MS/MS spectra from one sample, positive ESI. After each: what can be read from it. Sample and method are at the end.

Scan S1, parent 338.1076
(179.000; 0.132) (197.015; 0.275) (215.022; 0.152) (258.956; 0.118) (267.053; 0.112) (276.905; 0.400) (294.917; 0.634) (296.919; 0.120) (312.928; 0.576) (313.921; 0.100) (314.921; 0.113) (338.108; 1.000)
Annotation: Best ion formula, uncertain: C18H18NaO5+. The selected precursor is its M+1 isotope peak. Retention 3.7 min.

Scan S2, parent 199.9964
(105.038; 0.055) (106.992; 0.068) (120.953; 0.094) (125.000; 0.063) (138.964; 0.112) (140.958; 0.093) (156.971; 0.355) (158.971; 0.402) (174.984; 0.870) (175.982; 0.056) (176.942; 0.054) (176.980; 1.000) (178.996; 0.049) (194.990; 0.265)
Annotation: Likely inorganic or metal-containing ion. Estimated probability 0.80. Retention 3.8 min.

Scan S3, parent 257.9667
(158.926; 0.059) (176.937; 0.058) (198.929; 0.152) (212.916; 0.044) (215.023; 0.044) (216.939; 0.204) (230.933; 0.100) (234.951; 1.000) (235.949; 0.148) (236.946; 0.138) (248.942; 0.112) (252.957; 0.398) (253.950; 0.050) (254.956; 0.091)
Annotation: Likely inorganic or metal-containing ion. Estimated probability 0.80. Retention 3.7 min.

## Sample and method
Acquired on: impact
Study design: Untargeted LC-MS/MS metabolomics of human urine and stool samples from people with type 1 diabetes and non-diabetic controls, with normal or overweight status. The design supports comparing disease groups and body-weight groups.
Run type: blank
Method: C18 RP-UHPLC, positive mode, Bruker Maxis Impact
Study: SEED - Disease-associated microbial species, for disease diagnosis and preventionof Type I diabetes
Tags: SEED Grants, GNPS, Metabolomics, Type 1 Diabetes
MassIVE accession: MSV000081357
